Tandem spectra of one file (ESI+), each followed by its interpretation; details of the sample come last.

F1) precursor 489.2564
(70.0656, 418)(C4H8N+) (72.0812, 416)(C4H10N+) (74.0605, 81)(C3H8NO+) (84.0448, 153)(C4H6NO+) (84.0810, 269)(C5H10N+) (86.0966, 999)(C5H12N+) (102.0554, 145)(C4H8NO2+) (104.0532, 75) (129.1023, 361) (183.1130, 90)(C9H15N2O2+) (201.1228, 72)(C9H17N2O3+) (215.1401, 150)(C10H19N2O3+) (229.1183, 253)(C10H17N2O4+) (243.1336, 159)(C11H19N2O4+)
Interpretation: Ion C21H37N4O9+, likely [M+H]+ of C21H36N4O9; structure open. Class: Polypeptides. This scan alone may not settle the call. Retention 1.9 min.

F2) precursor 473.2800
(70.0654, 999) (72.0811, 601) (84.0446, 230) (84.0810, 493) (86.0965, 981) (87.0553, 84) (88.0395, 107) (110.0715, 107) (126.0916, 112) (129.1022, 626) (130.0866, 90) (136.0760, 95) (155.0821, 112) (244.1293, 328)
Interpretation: Ion C21H38N5O7+, likely [M+H]+ of C21H37N5O7; structure open. What was isolated is the M+1 isotope of that ion. Retention 1.9 min.

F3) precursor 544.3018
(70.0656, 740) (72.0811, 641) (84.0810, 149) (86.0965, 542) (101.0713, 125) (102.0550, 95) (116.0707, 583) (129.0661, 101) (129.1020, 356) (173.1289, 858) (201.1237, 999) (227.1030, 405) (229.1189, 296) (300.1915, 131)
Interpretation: Ranked ion formulas (unconfirmed): C29H42N3O7+ (94% of fragment height). If right, neutral C29H41N3O7, [M+H]+. If C29H42N3O7+: fragment formulas: 300.1915 C14H26N3O4+, 229.1189 C10H17N2O4+, 227.1030 C10H15N2O4+, 201.1237 C9H17N2O3+, 173.1289 C8H17N2O2+, 129.0661 C5H9N2O2+, 116.0707 C5H10NO2+, 102.0550 C4H8NO2+, 101.0713 C4H9N2O+, 86.0965 C5H12N+, 84.0810 C5H10N+, 72.0811 C4H10N+, 70.0656 C4H8N+. Retention 1.9 min.

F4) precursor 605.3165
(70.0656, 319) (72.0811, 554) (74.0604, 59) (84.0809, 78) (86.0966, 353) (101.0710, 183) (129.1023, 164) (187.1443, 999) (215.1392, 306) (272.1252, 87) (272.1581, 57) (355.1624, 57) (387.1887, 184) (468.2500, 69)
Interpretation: Fragments with one fitting formula: 101.0710 C4H9N2O+, 86.0966 C5H12N+, 84.0809 C5H10N+, 74.0604 C3H8NO+, 72.0811 C4H10N+, 70.0656 C4H8N+. Retention 2.0 min.

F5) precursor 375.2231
(70.0655, 684)(C4H8N+) (72.0811, 548)(C4H10N+) (84.0446, 240)(C4H6NO+) (84.0809, 517)(C5H10N+) (86.0966, 999)(C5H12N+) (110.0714, 254)(C5H8N3+) (116.0709, 66)(C5H10NO2+) (120.0807, 217)(C8H10N+) (129.1023, 586) (130.0864, 185)(C6H12NO2+) (136.0760, 60)(C8H10NO+) (147.1129, 245)(C6H15N2O2+) (173.1283, 164)(C8H17N2O2+) (201.1237, 177)(C9H17N2O3+)
Interpretation: Ion C16H31N4O6+, likely [M+H]+ of C16H30N4O6; structure open. This scan alone may not settle the call. Retention 2.0 min.

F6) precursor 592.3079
(70.0655, 114)(C4H8N+) (72.0810, 87)(C4H10N+) (84.0810, 39)(C5H10N+) (86.0965, 114)(C5H12N+) (173.1283, 27)(C8H17N2O2+) (266.1123, 30) (279.1432, 69) (307.1364, 27) (325.1489, 98)(C12H22N4NaO5+) (350.1805, 291) (396.1852, 200) (493.2391, 480) (494.2401, 30) (592.3077, 999)(C25H43N7NaO8+ (precursor))
Interpretation: Tentative composition C25H43N7NaO8+. Retention 2.0 min.

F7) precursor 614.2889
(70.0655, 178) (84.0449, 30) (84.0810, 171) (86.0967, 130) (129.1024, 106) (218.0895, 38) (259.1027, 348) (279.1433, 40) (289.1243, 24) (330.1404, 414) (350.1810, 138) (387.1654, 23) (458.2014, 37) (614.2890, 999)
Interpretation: Fragments with one fitting formula: 86.0967 C5H12N+, 84.0810 C5H10N+, 84.0449 C4H6NO+, 70.0655 C4H8N+. Retention 2.0 min.

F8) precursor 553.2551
(70.0656, 189)(C4H8N+) (72.0812, 156)(C4H10N+) (84.0811, 162)(C5H10N+) (86.0967, 304)(C5H12N+) (102.0550, 63)(C4H8NO2+) (110.0715, 999)(C5H8N3+) (120.0812, 230)(C8H10N+) (129.1023, 404) (155.0929, 307)(C6H11N4O+) (249.0986, 259)(C11H13N4O3+) (266.1255, 307)(C11H16N5O3+) (285.1568, 166) (323.1460, 117) (422.2159, 189)(C18H28N7O5+)
Interpretation: Ion C23H37N8O6S+, likely [M+H-H2O]+ of C23H38N8O7S; structure open. This scan alone may not settle the call. Retention 2.0 min.
Possible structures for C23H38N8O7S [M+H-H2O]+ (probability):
- 6% CSCCC(NC(=O)C(Cc1cnc[nH]1)NC(=O)C(CCC(N)=O)NC(=O)CNC(=O)C(N)C(C)C)C(=O)O (in silico)
- 5% CSCCC(NC(=O)C(NC(=O)CNC(=O)C(CCC(N)=O)NC(=O)C(N)Cc1cnc[nH]1)C(C)C)C(=O)O
- 89% none of these

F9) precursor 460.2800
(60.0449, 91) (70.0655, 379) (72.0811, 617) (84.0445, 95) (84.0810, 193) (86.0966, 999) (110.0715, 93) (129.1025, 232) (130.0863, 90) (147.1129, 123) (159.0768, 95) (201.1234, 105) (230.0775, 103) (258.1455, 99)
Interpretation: Fragments with one fitting formula: 159.0768 C6H11N2O3+, 147.1129 C6H15N2O2+, 130.0863 C6H12NO2+, 110.0715 C5H8N3+, 86.0966 C5H12N+, 84.0810 C5H10N+, 84.0445 C4H6NO+, 72.0811 C4H10N+, 70.0655 C4H8N+, 60.0449 C2H6NO+. Ranked ion formulas (unconfirmed): C25H38N3O5+ (100% of fragment height). Retention 2.0 min.

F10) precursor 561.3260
(70.0654, 425)(C4H8N+) (72.0811, 999)(C4H10N+) (84.0444, 210)(C4H6NO+) (84.0811, 200)(C5H10N+) (86.0966, 480)(C5H12N+) (101.0711, 338)(C4H9N2O+) (129.1025, 186) (187.1443, 979)(C9H19N2O2+) (213.0872, 221)(C9H13N2O4+) (215.1392, 735)(C10H19N2O3+) (228.1345, 370)(C10H18N3O3+) (230.1140, 476)(C9H16N3O4+) (231.0978, 314)(C9H15N2O5+) (248.1239, 269)(C9H18N3O5+)
Interpretation: Ion C24H45N6O9+, likely [M+H]+ of C24H44N6O9; structure open. Retention 2.1 min.

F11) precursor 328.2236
(70.0655, 999)(C4H8N+) (72.0811, 234)(C4H10N+) (84.0446, 118)(C4H6NO+) (84.0810, 136)(C5H10N+) (86.0966, 303)(C5H12N+) (110.0714, 168)(C5H8N3+) (129.1023, 136) (169.1339, 138)(C9H17N2O+) (183.1491, 79)(C10H19N2O+) (197.1283, 97)(C10H17N2O2+) (215.1394, 312)(C10H19N2O3+) (229.1550, 802)(C11H21N2O3+ (loss of C5H9NO)) (230.1581, 45) (328.2229, 110)(C16H30N3O4+ (precursor))
Interpretation: Tentatively CCC(C)C(NC(=O)C1CCCN1C(=O)C(N)C(C)C)C(=O)O or a related isomer (C16H29N3O4, [M+H]+). Retention 2.1 min.
Possible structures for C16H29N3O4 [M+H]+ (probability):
- 32% CCC(C)C(NC(=O)C1CCCN1C(=O)C(N)C(C)C)C(=O)O
- 21% Diprotin B, CC(C)CC(NC(=O)C1CCCN1C(=O)C(N)C(C)C)C(=O)O
- 4% Ile-Pro-Val, CCC(C)C(N)C(=O)N1CCCC1C(=O)NC(C(=O)O)C(C)C
- 43% none of these

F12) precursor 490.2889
(70.0655, 420)(C4H8N+) (72.0811, 380)(C4H10N+) (84.0446, 155)(C4H6NO+) (84.0809, 216)(C5H10N+) (86.0966, 999)(C5H12N+) (110.0714, 269)(C5H8N3+) (129.1023, 233) (143.1181, 406)(C7H15N2O+) (171.1129, 207)(C8H15N2O2+) (173.1283, 161)(C8H17N2O2+) (185.0920, 204)(C8H13N2O3+) (187.1442, 151)(C9H19N2O2+) (201.1228, 171)(C9H17N2O3+) (242.1136, 224)(C10H16N3O4+)
Interpretation: Ion C21H40N5O8+, likely [M+H]+ of C21H39N5O8; structure open. Retention 2.1 min.

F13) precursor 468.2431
(70.0655, 543)(C4H8N+) (72.0812, 285)(C4H10N+) (84.0446, 112)(C4H6NO+) (84.0810, 217)(C5H10N+) (86.0966, 404)(C5H12N+) (102.0552, 141)(C4H8NO2+) (110.0714, 221)(C5H8N3+) (120.0810, 219)(C8H10N+) (129.1022, 260) (136.0762, 129)(C8H10NO+) (284.1218, 388)(C10H19N3NaO5+) (351.2017, 127) (397.2066, 325)(C16H30N4NaO6+ (loss of C3H5NO)) (468.2424, 999)(C19H35N5NaO7+ (precursor))
Interpretation: Tentative composition C19H35N5NaO7+. This ion alone may not settle the call. Retention 2.2 min.

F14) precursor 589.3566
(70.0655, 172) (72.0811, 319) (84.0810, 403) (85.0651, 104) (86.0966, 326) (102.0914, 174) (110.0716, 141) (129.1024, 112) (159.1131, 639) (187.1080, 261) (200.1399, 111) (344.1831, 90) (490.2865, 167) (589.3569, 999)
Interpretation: Fragments with one fitting formula: 159.1131 C7H15N2O2+, 110.0716 C5H8N3+, 102.0914 C5H12NO+, 86.0966 C5H12N+, 85.0651 C5H9O+, 84.0810 C5H10N+, 72.0811 C4H10N+, 70.0655 C4H8N+. Ranked ion formulas (unconfirmed): C26H49N6O9+ (100% of fragment height). Retention 2.2 min.

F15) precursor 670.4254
(70.0655, 999)(C4H8N+) (72.0810, 255)(C4H10N+) (84.0448, 90)(C4H6NO+) (84.0811, 115)(C5H10N+) (86.0967, 658)(C5H12N+) (102.0553, 87)(C4H8NO2+) (110.0715, 236)(C5H8N3+) (120.0809, 351)(C8H10N+) (157.1337, 257)(C8H17N2O+) (159.0766, 92)(C6H11N2O3+) (185.1289, 252)(C9H17N2O2+) (187.0719, 201)(C7H11N2O4+) (255.1456, 280)(C11H19N4O3+) (670.4299, 465)(C30H56N9O8+ (precursor))
Interpretation: Tentative composition C30H56N9O8+. Retention 2.2 min.

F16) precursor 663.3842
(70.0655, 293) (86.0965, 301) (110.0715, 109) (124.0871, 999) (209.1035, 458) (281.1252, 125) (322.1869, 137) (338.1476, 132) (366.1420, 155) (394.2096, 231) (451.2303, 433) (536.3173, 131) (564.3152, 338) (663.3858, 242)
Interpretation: Fragments with one fitting formula: 124.0871 C6H10N3+, 110.0715 C5H8N3+, 86.0965 C5H12N+, 70.0655 C4H8N+. Retention 2.2 min.

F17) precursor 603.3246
(70.0655, 580)(C4H8N+) (72.0812, 469)(C4H10N+) (84.0811, 350)(C5H10N+) (86.0967, 887)(C5H12N+) (101.0712, 172)(C4H9N2O+) (102.0554, 170)(C4H8NO2+) (110.0718, 169)(C5H8N3+) (129.1023, 297) (201.1229, 155)(C9H17N2O3+) (373.1979, 169) (419.2007, 345) (486.2801, 227)(C22H37N7NaO4+) (532.2865, 214) (603.3236, 999)(C26H44N8NaO7+ (precursor))
Interpretation: Ion C26H44N8NaO7+, likely [M+Na]+ of C26H44N8O7; structure open. This ion alone may not settle the call. Retention 2.2 min.

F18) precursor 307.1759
(70.0655, 104)(C4H8N+) (72.0812, 114)(C4H10N+) (84.0810, 116)(C5H10N+) (86.0966, 232)(C5H12N+) (110.0714, 102)(C5H8N3+) (114.1027, 157)(C5H12N3+) (115.0869, 50)(C5H11N2O+) (120.0808, 67)(C8H10N+) (129.1024, 70) (145.0287, 105)(C9H5O2+) (177.0548, 999)(C10H9O3+) (178.0578, 51) (290.1501, 100)(C15H20N3O3+ (loss of NH3)) (307.1765, 529)(C15H23N4O3+ (precursor))
Interpretation: [M+H]+ of C15H22N4O3; probably Feruloyl agmatine, COc1cc(C=CC(=O)NCCCCNC(=N)N)ccc1O or a near isomer. Retention 2.3 min.
Possible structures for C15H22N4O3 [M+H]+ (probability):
- 27% Feruloyl agmatine, COc1cc(C=CC(=O)NCCCCNC(=N)N)ccc1O
- 73% none of these

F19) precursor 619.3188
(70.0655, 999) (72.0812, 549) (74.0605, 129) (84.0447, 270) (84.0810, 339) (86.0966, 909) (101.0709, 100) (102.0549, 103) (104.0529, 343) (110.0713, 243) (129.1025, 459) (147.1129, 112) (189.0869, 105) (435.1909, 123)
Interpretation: Fragments with one fitting formula: 147.1129 C6H15N2O2+, 110.0713 C5H8N3+, 102.0549 C4H8NO2+, 101.0709 C4H9N2O+, 86.0966 C5H12N+, 84.0810 C5H10N+, 84.0447 C4H6NO+, 74.0605 C3H8NO+, 72.0812 C4H10N+, 70.0655 C4H8N+. Retention 2.3 min.

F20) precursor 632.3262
(70.0655, 378)(C4H8N+) (84.0447, 198)(C4H6NO+) (86.0967, 999)(C5H12N+) (101.0711, 213)(C4H9N2O+) (143.0820, 162)(C6H11N2O2+) (145.0611, 259)(C5H9N2O3+) (157.1338, 151)(C8H17N2O+) (159.0771, 145)(C6H11N2O3+) (187.0719, 163)(C7H11N2O4+) (260.0880, 642)(C9H14N3O6+) (286.1034, 297)(C11H16N3O6+) (331.1255, 241)(C12H19N4O7+) (384.1516, 300) (402.1627, 556)(C15H24N5O8+)
Interpretation: Ion C26H46N7O11+, likely [M+H]+ of C26H45N7O11; structure open. Retention 2.3 min.

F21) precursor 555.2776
(70.0655, 234)(C4H8N+) (72.0811, 386)(C4H10N+) (84.0810, 100)(C5H10N+) (86.0966, 999)(C5H12N+) (87.0998, 85) (110.0714, 107)(C5H8N3+) (129.1026, 93) (136.0759, 53)(C8H10NO+) (143.1179, 53)(C7H15N2O+) (185.1650, 240)(C10H21N2O+) (186.1687, 52) (371.1548, 78) (484.2372, 52) (555.2757, 221)(C24H39N6O9+ (precursor))
Interpretation: Tentative composition C24H39N6O9+. This ion alone may not settle the call. Retention 2.3 min.

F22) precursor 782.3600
(70.0655, 200)(C4H8N+) (84.0445, 113)(C4H6NO+) (86.0966, 289)(C5H12N+) (101.0711, 79)(C4H9N2O+) (136.0758, 999)(C8H10NO+) (197.1291, 84)(C10H17N2O2+) (225.1233, 76)(C11H17N2O3+) (230.1142, 282)(C9H16N3O4+) (231.0977, 170)(C9H15N2O5+) (259.0923, 90)(C10H15N2O6+) (265.1191, 410) (293.1130, 402)(C14H17N2O5+) (422.1567, 345) (507.2479, 78)
Interpretation: Tentative composition C34H52N7O14+. Retention 2.3 min.

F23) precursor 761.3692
(70.0656, 326)(C4H8N+) (72.0811, 673)(C4H10N+) (84.0445, 118)(C4H6NO+) (84.0811, 169)(C5H10N+) (86.0966, 999)(C5H12N+) (129.1025, 332) (145.0614, 111)(C5H9N2O3+) (147.0766, 102)(C5H11N2O3+) (185.1651, 387)(C10H21N2O+) (203.0669, 143) (213.1610, 131)(C11H21N2O2+) (215.1389, 112)(C10H19N2O3+) (242.0777, 241)(C9H12N3O5+) (494.9311, 91)
Interpretation: Ion C31H53N8O14+, likely [M+H]+ of C31H52N8O14; structure open. Class: Polypeptides. Retention 2.3 min.

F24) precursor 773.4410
(70.0655, 244)(C4H8N+) (72.0811, 102)(C4H10N+) (84.0445, 109)(C4H6NO+) (84.0810, 93)(C5H10N+) (86.0965, 999)(C5H12N+) (102.0550, 115)(C4H8NO2+) (129.1023, 455) (130.0863, 104)(C6H12NO2+) (147.1129, 286)(C6H15N2O2+) (173.0921, 81)(C7H13N2O3+) (201.0872, 523)(C8H13N2O4+) (215.1389, 77)(C10H19N2O3+) (243.1345, 133)(C11H19N2O4+) (314.1731, 116)(C15H20N7O+)
Interpretation: Tentative composition C34H61N8O12+. Retention 2.3 min.

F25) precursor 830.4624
(72.0811, 294)(C4H10N+) (86.0966, 999)(C5H12N+) (147.0769, 213)(C5H11N2O3+) (199.1807, 421)(C11H23N2O+) (203.1028, 231)(C8H15N2O4+) (227.1758, 314)(C12H23N2O2+) (228.1347, 179)(C10H18N3O3+) (231.0981, 572)(C9H15N2O5+) (241.0837, 166)(C11H9N6O+) (257.1247, 431)(C10H17N4O4+) (258.1085, 383)(C10H16N3O5+) (275.1357, 308) (330.1661, 247)(C14H24N3O6+) (443.2498, 161)
Interpretation: Tentative composition C36H64N9O13+. Retention 2.3 min.

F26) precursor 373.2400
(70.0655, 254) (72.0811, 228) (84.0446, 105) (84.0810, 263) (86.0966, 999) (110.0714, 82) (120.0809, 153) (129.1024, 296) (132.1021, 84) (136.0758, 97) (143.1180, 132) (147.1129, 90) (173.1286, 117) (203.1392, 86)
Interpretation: Fragments with one fitting formula: 173.1286 C8H17N2O2+, 147.1129 C6H15N2O2+, 143.1180 C7H15N2O+, 136.0758 C8H10NO+, 132.1021 C6H14NO2+, 120.0809 C8H10N+, 110.0714 C5H8N3+, 86.0966 C5H12N+, 84.0810 C5H10N+, 84.0446 C4H6NO+, 72.0811 C4H10N+, 70.0655 C4H8N+. Retention 2.3 min.

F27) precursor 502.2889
(70.0656, 183)(C4H8N+) (72.0811, 147)(C4H10N+) (84.0446, 121)(C4H6NO+) (84.0810, 113)(C5H10N+) (86.0966, 999)(C5H12N+) (101.0712, 94)(C4H9N2O+) (102.0551, 63)(C4H8NO2+) (110.0715, 59)(C5H8N3+) (129.1024, 104) (131.1180, 95)(C6H15N2O+) (132.1016, 63)(C6H14NO2+) (197.1284, 82)(C10H17N2O2+) (242.1500, 180)(C11H20N3O3+) (243.1338, 140)(C11H19N2O4+)
Interpretation: Tentative composition C22H40N5O8+. Retention 2.3 min.

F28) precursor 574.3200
(70.0655, 618)(C4H8N+) (72.0812, 535)(C4H10N+) (84.0447, 156)(C4H6NO+) (84.0810, 192)(C5H10N+) (86.0966, 999)(C5H12N+) (101.0711, 107)(C4H9N2O+) (102.0551, 103)(C4H8NO2+) (110.0716, 145)(C5H8N3+) (129.1024, 279) (173.1286, 104)(C8H17N2O2+) (183.1133, 112)(C9H15N2O2+) (201.1231, 107)(C9H17N2O3+) (215.1398, 149)(C10H19N2O3+) (243.1341, 168)(C11H19N2O4+)
Interpretation: Tentative composition C24H44N7O9+. This ion alone may not settle the call. Retention 2.3 min.

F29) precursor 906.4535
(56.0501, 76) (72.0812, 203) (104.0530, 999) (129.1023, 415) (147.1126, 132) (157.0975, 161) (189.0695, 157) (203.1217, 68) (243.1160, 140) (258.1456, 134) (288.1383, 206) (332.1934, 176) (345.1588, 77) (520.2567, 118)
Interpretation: Fragments with one fitting formula: 157.0975 C7H13N2O2+, 147.1126 C6H15N2O2+, 72.0812 C4H10N+, 56.0501 C3H6N+. Retention 2.4 min.

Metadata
Organism: Mus musculus
Instrument: Q Exactive
Preparation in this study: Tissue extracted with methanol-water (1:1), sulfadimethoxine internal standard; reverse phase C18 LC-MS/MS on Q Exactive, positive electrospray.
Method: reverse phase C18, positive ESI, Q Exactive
Extract: methanol-water (1:1)
Project: ABX 3D Mouse Plates 1-16
Tags: 3DMouse
